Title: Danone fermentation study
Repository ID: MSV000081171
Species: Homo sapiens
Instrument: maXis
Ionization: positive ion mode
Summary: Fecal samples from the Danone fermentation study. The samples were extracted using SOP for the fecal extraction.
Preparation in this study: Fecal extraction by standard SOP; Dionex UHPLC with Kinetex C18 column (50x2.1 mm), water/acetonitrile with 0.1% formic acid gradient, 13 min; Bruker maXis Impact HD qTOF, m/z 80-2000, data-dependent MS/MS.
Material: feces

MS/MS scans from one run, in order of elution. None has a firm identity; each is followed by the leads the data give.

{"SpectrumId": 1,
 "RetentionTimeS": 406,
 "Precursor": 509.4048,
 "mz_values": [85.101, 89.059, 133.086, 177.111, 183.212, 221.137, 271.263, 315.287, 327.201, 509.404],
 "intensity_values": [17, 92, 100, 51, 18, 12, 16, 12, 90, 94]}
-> Ion C27H57O8+, likely [M+H]+ of C27H56O8; structure open.
Structure candidates for C27H56O8 [M+H]+, most likely first: 0.27 CCCCCCCCCCCCCOCCOCCOCCOCCOCCOCCOCCO; 0.11 CC(C)CCCCCCCCCCOCCOCCOCCOCCOCCOCCOCCO; 0.62 none of these
Annotated peaks: 85.101 C6H13+; 271.263 C17H35O2+; 315.287 C19H39O3+ (loss of C8H18O5); 327.201 C14H31O8+ (loss of C13H26); 509.404 C27H57O8+ precursor

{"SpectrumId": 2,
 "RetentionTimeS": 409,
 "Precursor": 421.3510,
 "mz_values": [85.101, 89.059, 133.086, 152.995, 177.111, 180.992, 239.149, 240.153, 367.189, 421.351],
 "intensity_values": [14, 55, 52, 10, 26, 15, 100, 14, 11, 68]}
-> Formula candidates: C23H49O6+ (47% of fragment height). Small ions: 133.086 C6H13O3+, 89.059 C4H9O2+, 85.101 C6H13+. Often a marker: 133.086 (polyethylene glycol unit), 89.059 (polyethylene glycol unit); isomers are possible.

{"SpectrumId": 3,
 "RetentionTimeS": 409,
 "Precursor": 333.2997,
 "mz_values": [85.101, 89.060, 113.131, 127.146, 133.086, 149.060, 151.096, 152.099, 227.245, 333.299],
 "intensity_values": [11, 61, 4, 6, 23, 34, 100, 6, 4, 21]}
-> [M+H]+ of C19H40O4; a weak lead is 2-[2-(2-tridecoxyethoxy)ethoxy]ethanol, CCCCCCCCCCCCCOCCOCCOCCO or something close to it.
Structure candidates for C19H40O4 [M+H]+, most likely first: 0.41 2-[2-(2-tridecoxyethoxy)ethoxy]ethanol, CCCCCCCCCCCCCOCCOCCOCCO; 0.59 none of these
Annotated peaks: 85.101 C6H13+; 151.096 C6H15O4+ (loss of C13H26); 333.299 C19H41O4+ precursor

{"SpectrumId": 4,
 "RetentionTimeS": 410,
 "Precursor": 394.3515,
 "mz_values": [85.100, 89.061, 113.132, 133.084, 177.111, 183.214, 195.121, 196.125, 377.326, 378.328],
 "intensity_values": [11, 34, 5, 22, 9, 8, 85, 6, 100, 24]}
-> Ion C21H48NO5+, likely [M+NH4]+ of C21H44O5; structure open. Likely class: Organooxygen compounds. This scan alone may not settle the call.
Structure candidates for C21H44O5 [M+NH4]+, most likely first: 0.21 2-[2-[2-(2-tridecoxyethoxy)ethoxy]ethoxy]ethanol, CCCCCCCCCCCCCOCCOCCOCCOCCO; 0.09 2-[2-[2-[2-(11-methyldodecoxy)ethoxy]ethoxy]ethoxy]ethanol, CC(C)CCCCCCCCCCOCCOCCOCCOCCO; 0.03 CCCCCCCCCC(C)CCOCCOCCOCCOCCO (in silico); 0.67 none of these
Annotated peaks: 85.100 C6H13+; 113.132 C8H17+; 195.121 C8H19O5+ (loss of C13H29N); 377.326 C21H45O5+ (loss of NH3)

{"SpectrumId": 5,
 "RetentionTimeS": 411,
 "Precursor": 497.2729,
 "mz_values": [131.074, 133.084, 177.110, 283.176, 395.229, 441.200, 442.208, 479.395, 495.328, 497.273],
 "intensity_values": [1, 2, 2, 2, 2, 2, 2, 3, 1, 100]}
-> Ion formula C24H42NaO9+; adduct and structure open. This ion alone may not settle the call.

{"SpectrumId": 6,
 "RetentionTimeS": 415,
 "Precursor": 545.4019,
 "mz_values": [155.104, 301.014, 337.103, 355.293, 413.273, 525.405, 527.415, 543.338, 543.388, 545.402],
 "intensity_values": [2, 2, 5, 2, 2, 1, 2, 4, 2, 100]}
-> Best ion formula, uncertain: C28H58NaO8+. This ion alone may not settle the call.

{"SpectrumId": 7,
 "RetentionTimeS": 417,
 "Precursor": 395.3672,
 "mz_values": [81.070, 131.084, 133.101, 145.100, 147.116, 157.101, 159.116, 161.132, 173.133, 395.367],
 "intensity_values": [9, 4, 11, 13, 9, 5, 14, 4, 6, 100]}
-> Best ion formula, uncertain: C29H47+. Likely class: Steroids and steroid derivatives.
Structure candidates, most likely first: 0.19 Ikshusterol, CCC(CCC(C)C1CCC2C3C(O)C=C4CC(O)CCC4(C)C3CCC12C)C(C)C as [M+H-2H2O]+; 0.04 Stigmast-4-ene-3,6-diol, CCC(CCC(C)C1CCC2C3CC(O)C4=CC(O)CCC4(C)C3CCC12C)C(C)C as [M+H-2H2O]+; 0.04 CCC(CCC(C)C1CCC2C3C=CC4=CC=CCC4(C)C3CCC12C)C(C)C as [M+H]+; 0.73 none of these
Annotated peaks: 81.070 C6H9+; 133.101 C10H13+; 145.100 C11H13+; 147.116 C11H15+; 157.101 C12H13+; 159.116 C12H15+; 161.132 C12H17+; 173.133 C13H17+; 395.367 C29H47+ precursor

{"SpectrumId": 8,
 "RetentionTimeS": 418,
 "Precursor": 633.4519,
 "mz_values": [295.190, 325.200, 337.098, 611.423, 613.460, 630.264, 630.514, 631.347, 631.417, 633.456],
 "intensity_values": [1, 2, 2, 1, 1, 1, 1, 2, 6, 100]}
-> Best ion formula, uncertain: C32H66NaO10+. This ion alone may not settle the call.

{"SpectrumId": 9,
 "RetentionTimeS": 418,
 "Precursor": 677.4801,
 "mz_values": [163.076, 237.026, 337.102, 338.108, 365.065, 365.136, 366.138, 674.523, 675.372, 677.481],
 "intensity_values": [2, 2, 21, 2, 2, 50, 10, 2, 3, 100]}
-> Best ion formula, uncertain: C34H70NaO11+. This ion alone may not settle the call.

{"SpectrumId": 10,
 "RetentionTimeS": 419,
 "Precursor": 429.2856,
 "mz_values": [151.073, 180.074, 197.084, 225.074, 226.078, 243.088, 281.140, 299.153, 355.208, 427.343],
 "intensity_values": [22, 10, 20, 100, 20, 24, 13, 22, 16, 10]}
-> Ion formula C23H41O7+; adduct and structure open. This scan alone may not settle the call.

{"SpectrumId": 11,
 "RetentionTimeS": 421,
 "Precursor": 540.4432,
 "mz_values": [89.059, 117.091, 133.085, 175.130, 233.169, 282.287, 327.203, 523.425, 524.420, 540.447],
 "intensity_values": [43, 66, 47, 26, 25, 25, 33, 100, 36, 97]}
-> Best ion formula, uncertain: C28H62NO8+. This scan alone may not settle the call.

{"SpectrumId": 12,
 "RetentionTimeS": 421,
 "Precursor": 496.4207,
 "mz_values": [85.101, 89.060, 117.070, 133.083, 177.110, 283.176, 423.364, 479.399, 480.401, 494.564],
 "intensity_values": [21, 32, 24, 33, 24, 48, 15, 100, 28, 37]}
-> Small ions: 117.070 C9H9+, 89.060 C4H9O2+, 85.101 C6H13+. Often a marker: 89.060 (polyethylene glycol unit); isomers are possible.

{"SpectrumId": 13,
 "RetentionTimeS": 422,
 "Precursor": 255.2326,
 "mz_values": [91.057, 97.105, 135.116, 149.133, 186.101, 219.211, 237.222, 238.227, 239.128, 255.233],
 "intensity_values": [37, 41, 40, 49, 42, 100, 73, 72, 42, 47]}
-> Ion formula C16H31O2+; adduct and structure open.

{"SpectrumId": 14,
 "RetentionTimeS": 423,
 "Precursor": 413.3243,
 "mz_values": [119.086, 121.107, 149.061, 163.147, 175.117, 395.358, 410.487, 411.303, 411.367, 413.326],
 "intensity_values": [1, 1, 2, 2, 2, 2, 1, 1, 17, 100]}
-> Best ion formula, uncertain: C22H46NaO5+. This ion alone may not settle the call.

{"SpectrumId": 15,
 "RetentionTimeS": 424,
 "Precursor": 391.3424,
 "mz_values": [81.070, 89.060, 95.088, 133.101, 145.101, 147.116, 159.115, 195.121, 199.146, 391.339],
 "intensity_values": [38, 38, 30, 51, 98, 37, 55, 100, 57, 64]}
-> Best ion formula, uncertain: C22H47O5+. This ion alone may not settle the call. Much of the strong signal is not assigned to this ion.

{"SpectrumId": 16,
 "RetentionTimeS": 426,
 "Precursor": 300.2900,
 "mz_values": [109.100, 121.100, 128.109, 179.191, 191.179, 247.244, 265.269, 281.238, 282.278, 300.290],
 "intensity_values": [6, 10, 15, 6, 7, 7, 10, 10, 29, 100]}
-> Ion formula C18H38NO2+; adduct and structure open.

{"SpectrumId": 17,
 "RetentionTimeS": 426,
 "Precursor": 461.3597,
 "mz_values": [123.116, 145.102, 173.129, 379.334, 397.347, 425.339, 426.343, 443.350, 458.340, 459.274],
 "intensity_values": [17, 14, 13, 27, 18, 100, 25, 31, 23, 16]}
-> Ion formula C29H49O4+; adduct and structure open. This scan alone may not settle the call.
Annotated peaks: 123.116 C9H15+; 145.102 C11H13+; 379.334 C28H43+ (loss of CH6O4); 397.347 C28H45O+ (loss of CH2O2 + H2O); 425.339 C29H45O2+ (loss of 2 H2O); 443.350 C29H47O3+ (loss of H2O)

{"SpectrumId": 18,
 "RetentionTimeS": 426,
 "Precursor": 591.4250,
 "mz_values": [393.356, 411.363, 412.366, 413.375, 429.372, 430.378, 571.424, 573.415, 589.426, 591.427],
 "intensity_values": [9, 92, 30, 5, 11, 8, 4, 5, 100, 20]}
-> Ion C35H59O7+, likely [M+H]+ of C35H58O7; structure open.

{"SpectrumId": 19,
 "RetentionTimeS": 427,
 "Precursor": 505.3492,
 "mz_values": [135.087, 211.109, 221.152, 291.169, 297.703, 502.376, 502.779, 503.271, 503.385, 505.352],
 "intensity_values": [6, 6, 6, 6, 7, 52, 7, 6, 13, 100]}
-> Best ion formula, uncertain: C30H49O6+. This scan alone may not settle the call.

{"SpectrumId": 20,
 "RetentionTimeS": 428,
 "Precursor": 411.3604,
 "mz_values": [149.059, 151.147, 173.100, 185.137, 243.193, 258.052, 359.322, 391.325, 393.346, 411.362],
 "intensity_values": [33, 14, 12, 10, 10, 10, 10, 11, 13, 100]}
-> Best ion formula, uncertain: C29H47O+. This scan alone may not settle the call.

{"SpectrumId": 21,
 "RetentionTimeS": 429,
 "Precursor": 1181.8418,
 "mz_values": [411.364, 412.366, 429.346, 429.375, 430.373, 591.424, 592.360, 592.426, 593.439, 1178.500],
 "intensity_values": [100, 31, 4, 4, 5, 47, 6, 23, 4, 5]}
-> Best ion formula, uncertain: C70H117O14+. This ion alone may not settle the call. Much of the strong signal is not assigned to this ion.

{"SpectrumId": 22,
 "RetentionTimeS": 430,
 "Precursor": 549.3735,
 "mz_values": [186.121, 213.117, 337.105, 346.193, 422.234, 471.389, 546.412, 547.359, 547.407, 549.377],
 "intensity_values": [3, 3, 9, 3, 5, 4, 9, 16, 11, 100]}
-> Not annotated.

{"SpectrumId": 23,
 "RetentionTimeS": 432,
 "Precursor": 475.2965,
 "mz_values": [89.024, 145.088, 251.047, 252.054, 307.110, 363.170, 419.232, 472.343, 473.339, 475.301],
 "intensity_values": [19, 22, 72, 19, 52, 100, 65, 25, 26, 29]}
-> Best ion formula, uncertain: C28H44O4P+.
Structure candidates for C28H43O4P [M+H]+, most likely first: 0.18 CC(C)(C)CC(C)(C)c1ccc(OP(=O)(O)Oc2ccc(C(C)(C)CC(C)(C)C)cc2)cc1; 0.06 bis(2,4-ditert-butylphenyl) hydrogen phosphate, CC(C)(C)c1ccc(OP(=O)(O)Oc2ccc(C(C)(C)C)cc2C(C)(C)C)c(C(C)(C)C)c1; 0.04 bis(4-tert-butylphenyl) 2-ethylhexyl phosphate, CCCCC(CC)COP(=O)(Oc1ccc(C(C)(C)C)cc1)Oc1ccc(C(C)(C)C)cc1; 0.72 none of these
Annotated peaks: 307.110 C16H20O4P+ (loss of C12H24); 363.170 C20H28O4P+ (loss of C8H16); 419.232 C24H36O4P+ (loss of C4H8); 475.301 C28H44O4P+ precursor

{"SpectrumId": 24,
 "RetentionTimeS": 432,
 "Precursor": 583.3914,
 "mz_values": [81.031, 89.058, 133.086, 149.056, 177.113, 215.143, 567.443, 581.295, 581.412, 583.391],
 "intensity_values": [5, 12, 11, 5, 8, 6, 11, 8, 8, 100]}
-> Small ions: 133.086 C6H13O3+. Often a marker: 133.086 (polyethylene glycol unit); isomers are possible.

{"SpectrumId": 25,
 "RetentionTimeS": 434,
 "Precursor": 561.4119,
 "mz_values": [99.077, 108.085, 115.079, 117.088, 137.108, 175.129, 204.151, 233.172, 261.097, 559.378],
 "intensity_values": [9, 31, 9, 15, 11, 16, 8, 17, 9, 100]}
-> Best ion formula, uncertain: C34H57O6+. This scan alone may not settle the call. Much of the strong signal is not assigned to this ion.

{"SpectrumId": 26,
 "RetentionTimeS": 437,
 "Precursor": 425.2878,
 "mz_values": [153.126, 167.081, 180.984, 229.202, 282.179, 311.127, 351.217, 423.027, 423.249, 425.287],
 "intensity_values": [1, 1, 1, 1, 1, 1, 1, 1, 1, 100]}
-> Best ion formula, uncertain: C22H42NaO6+. This scan alone may not settle the call.

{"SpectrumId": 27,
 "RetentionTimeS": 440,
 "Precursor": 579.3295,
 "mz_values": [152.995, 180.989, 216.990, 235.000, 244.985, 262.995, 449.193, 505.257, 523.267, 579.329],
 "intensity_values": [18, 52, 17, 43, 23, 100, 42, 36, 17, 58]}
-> Best ion formula, uncertain: C28H52O10P+.
Annotated peaks: 152.995 C3H6O5P+; 180.989 C4H6O6P+; 216.990 C7H6O6P+; 235.000 C7H8O7P+; 244.985 C8H6O7P+; 262.995 C8H8O8P+; 449.193 C20H34O9P+ (loss of C8H18O); 505.257 C24H42O9P+ (loss of C4H10O); 523.267 C24H44O10P+ (loss of C4H8); 579.329 C28H52O10P+ precursor

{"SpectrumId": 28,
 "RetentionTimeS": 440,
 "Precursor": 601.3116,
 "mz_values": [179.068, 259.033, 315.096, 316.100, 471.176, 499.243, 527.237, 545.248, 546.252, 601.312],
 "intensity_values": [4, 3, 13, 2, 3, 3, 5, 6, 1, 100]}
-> Ion C28H51NaO10P+, likely [M+Na]+ of C28H51O10P; structure open.
Annotated peaks: 179.068 C8H12NaO3+; 259.033 C8H13NaO6P+; 315.096 C12H21NaO6P+; 471.176 C20H33NaO9P+ (loss of C8H18O); 527.237 C24H41NaO9P+ (loss of C4H10O); 545.248 C24H43NaO10P+ (loss of C4H8); 601.312 C28H51NaO10P+ precursor

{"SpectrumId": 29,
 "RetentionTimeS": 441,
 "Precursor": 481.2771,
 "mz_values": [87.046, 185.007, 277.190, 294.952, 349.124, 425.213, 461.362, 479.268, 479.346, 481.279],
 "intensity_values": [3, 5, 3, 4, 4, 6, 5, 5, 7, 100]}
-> Best ion formula, uncertain: C24H42NaO8+. This ion alone may not settle the call.

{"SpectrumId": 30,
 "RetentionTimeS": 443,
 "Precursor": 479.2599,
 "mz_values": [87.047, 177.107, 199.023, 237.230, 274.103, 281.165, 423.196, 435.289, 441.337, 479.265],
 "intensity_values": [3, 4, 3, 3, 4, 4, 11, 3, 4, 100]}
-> Neutral losses: C4H8 to 423.196.

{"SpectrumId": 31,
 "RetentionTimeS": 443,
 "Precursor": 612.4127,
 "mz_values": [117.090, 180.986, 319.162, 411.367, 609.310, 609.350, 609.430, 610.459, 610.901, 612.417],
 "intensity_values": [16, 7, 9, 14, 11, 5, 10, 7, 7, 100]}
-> Unassigned.

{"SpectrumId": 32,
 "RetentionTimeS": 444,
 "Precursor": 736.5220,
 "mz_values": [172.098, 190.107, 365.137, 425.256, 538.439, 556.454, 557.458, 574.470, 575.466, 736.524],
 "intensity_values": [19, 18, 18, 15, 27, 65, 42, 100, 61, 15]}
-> Neutral losses: C6H10O5 to 574.470.

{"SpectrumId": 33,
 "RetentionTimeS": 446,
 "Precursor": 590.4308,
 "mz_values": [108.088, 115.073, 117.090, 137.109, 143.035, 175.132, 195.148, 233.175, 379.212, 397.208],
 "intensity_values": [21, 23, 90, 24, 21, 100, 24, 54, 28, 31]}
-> Unassigned.

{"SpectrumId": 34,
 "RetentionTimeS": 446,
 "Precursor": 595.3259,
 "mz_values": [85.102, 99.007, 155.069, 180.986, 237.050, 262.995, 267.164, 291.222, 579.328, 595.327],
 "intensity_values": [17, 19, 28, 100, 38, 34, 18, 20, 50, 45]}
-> Small ions: 99.007 C4H3O3+, 85.102 C6H13+.
